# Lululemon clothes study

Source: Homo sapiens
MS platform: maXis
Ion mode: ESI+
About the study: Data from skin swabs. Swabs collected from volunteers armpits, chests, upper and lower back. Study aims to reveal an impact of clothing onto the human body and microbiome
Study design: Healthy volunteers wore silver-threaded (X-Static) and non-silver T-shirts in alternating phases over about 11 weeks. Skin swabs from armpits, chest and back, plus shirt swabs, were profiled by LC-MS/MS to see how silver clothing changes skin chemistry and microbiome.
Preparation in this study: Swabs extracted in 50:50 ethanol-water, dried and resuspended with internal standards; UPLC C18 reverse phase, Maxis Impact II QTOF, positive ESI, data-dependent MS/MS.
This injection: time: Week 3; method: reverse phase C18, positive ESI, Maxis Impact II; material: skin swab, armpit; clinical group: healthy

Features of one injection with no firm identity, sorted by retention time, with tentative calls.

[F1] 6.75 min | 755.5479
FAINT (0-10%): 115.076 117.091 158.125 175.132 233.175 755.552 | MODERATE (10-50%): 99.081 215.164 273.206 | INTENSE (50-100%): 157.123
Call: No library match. Candidate ion formulas, none certain: C46H75O8+, score 0.22.

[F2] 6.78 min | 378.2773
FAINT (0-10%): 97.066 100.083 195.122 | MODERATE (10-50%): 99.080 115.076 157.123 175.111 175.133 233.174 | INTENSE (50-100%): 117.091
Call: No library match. Candidate ion formulas, none certain: C19H41NO4P+, score 0.08.

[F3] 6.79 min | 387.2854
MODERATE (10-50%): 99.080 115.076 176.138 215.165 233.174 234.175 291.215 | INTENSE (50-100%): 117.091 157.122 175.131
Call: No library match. Candidate ion formulas, none certain: C20H39N2O5+, score 0.43.

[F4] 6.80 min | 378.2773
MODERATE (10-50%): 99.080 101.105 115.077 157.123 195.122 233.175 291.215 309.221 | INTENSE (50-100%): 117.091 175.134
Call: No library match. Candidate ion formulas, none certain: C19H41NO4P+, score 0.10.

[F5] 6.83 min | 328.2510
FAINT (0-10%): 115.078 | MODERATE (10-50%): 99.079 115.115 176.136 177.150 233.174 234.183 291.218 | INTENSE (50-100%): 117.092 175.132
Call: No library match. Candidate ion formulas, none certain: C18H34NO4+, score 0.28.

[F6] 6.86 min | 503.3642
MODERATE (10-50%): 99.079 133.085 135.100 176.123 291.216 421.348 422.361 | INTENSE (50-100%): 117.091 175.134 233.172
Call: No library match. No formula scored well. Low-mass fragments fit 135.100 C6H15O3+.

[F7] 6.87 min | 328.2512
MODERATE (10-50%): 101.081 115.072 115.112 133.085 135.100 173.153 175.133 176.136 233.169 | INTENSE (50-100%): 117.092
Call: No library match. Candidate ion formulas, none certain: C18H34NO4+, score 0.08.

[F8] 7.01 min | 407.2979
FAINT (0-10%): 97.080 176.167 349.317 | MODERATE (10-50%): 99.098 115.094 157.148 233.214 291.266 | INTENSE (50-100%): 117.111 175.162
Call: Tentative composition C21H43O7+. A better scan would help confirm this. Much of the strong signal is not assigned to this ion.

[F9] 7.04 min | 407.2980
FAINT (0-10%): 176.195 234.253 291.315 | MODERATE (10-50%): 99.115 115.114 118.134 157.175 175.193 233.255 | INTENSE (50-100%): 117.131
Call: Tentative composition C21H43O7+. A better scan would help confirm this. Much of the strong signal is not assigned to this ion.

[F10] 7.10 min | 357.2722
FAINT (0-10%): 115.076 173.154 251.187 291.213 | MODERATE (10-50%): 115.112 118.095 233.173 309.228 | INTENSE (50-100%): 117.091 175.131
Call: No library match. Candidate ion formulas, none certain: C19H37N2O4+, score 0.16.

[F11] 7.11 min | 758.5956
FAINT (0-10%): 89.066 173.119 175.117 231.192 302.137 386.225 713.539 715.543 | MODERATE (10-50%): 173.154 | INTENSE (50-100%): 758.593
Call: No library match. No formula scored well. Losses from the precursor: C2H7N to 713.539.

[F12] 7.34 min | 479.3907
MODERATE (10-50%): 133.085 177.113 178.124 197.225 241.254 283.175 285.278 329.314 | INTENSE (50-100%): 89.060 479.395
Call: Tentative composition C26H55O7+. (p = 0.58).
Assigned peaks: m/z 197.225 C14H29+; m/z 241.254 C16H33O+; m/z 283.175 C12H27O7+; m/z 285.278 C18H37O2+; m/z 479.395 precursor
Candidates for C26H54O7 [M+H]+, with the chance of each: 3,6,9,12,15,18-Hexaoxadotriacontan-1-ol, CCCCCCCCCCCCCCOCCOCCOCCOCCOCCOCCO 0.38; CCCCCCCCCCCCCCC(O)COCCOCCOCCOCCOCCO 0.03; not listed 0.59

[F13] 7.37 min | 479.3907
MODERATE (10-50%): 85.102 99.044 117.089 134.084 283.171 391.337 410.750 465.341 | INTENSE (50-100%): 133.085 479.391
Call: Tentative composition C26H55O7+.

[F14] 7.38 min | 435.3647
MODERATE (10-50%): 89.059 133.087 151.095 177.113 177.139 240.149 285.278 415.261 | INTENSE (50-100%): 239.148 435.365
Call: Likely formula C24H50O6 ([M+H]+, ion C24H51O6+).

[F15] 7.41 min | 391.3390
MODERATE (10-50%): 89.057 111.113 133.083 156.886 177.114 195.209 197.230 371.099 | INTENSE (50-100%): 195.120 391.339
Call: Tentative composition C22H47O5+. Much of the strong signal is not assigned to this ion.

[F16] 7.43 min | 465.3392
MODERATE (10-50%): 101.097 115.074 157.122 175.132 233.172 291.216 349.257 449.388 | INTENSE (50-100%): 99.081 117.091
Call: Likely formula C24H48O8 ([M+H]+, ion C24H49O8+). (p = 0.73).
Assigned peaks: m/z 99.081 C6H11O+; m/z 101.097 C6H13O+; m/z 115.074 C6H11O2+; m/z 117.091 C6H13O2+; m/z 157.122 C9H17O2+; m/z 175.132 C9H19O3+; m/z 233.172 C12H25O4+; m/z 291.216 C15H31O5+; m/z 349.257 C18H37O6+
Candidates, with the chance of each: PPG (8), CC(O)COC(C)COC(C)COC(C)COC(C)COC(C)COC(C)COC(C)CO as [M+H-H2O]+ 0.16; 1,5,9,13,17,21,25,29-octaoxacyclodotriacontane, C1COCCCOCCCOCCCOCCCOCCCOCCCOCCCOC1 as [M+H]+ 0.04; not listed 0.80

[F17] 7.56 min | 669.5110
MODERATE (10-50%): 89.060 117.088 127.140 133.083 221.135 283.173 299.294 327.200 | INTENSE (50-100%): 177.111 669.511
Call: Tentative composition C35H73O11+. (p = 0.58).
Assigned peaks: m/z 89.060 C4H9O2+; m/z 177.111 C8H17O4+; m/z 221.135 C17H17+; m/z 283.173 C12H27O7+; m/z 299.294 C19H39O2+; m/z 327.200 C14H31O8+; m/z 669.511 precursor
Candidates for C35H72O11 [M+H]+, with the chance of each: CCCCCCCCCCCCCCCOCCOCCOCCOCCOCCOCCOCCOCCOCCOCCO 0.38; not listed 0.62

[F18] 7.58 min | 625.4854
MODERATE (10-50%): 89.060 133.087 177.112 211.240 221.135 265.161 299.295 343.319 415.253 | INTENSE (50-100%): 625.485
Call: Tentative composition C33H69O10+. Another ion of the same compound would help confirm this. (p = 0.86).
Assigned peaks: m/z 89.060 C4H9O2+; m/z 133.087 C6H13O3+; m/z 177.112 C8H17O4+; m/z 211.240 C15H31+; m/z 221.135 C17H17+; m/z 265.161 C19H21O+; m/z 299.295 C19H39O2+; m/z 343.319 C21H43O3+; m/z 415.253 C18H39O10+; m/z 625.485 precursor

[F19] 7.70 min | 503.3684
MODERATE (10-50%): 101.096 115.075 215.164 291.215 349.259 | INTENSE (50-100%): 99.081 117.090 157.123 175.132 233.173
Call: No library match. Candidate ion formulas, none certain: C26H51N2O7+, score 0.22.

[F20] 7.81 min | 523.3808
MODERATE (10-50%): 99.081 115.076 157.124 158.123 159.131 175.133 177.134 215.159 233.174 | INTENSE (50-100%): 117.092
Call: Likely formula C27H54O9 ([M+H]+, ion C27H55O9+). Likely class: Organooxygen compounds. (p = 0.84).
Assigned peaks: m/z 99.081 C6H11O+; m/z 115.076 C6H11O2+; m/z 117.092 C6H13O2+; m/z 157.124 C9H17O2+; m/z 175.133 C9H19O3+; m/z 233.174 C12H25O4+

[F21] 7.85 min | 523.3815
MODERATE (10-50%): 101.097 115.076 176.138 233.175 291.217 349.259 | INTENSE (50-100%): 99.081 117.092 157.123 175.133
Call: Likely formula C27H54O9 ([M+H]+, ion C27H55O9+). Likely class: Organooxygen compounds. (p = 0.87).
Assigned peaks: m/z 99.081 C6H11O+; m/z 101.097 C6H13O+; m/z 115.076 C6H11O2+; m/z 117.092 C6H13O2+; m/z 157.123 C9H17O2+; m/z 175.133 C9H19O3+; m/z 233.175 C12H25O4+; m/z 291.217 C15H31O5+; m/z 349.259 C18H37O6+

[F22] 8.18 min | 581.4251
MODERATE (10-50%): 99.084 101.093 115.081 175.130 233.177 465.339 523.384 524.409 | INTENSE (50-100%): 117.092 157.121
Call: Tentative composition C30H61O10+. (p = 0.83).
Assigned peaks: m/z 117.092 C6H13O2+; m/z 157.121 C9H17O2+; m/z 233.177 C12H25O4+; m/z 465.339 C24H49O8+; m/z 523.384 C27H55O9+ (C3H6O lost)
Candidates, with the chance of each: PPG (10), CC(O)COC(C)COC(C)COC(C)COC(C)COC(C)COC(C)COC(C)COC(C)COC(C)CO as [M+H-H2O]+ 0.14; CCC(C)(C)C(=O)OC(C)COC(C)COC(C)COC(C)COC(C)COC(C)COC(C)COC(C)CO as [M+H]+ 0.04; not listed 0.82

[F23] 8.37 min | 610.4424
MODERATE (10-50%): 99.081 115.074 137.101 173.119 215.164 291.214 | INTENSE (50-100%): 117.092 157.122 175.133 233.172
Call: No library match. Candidate ion formulas, none certain: C33H60N3O7+, score 0.24.

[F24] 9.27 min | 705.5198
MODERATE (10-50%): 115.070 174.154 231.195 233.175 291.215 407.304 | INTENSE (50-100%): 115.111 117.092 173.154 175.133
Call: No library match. No formula scored well.
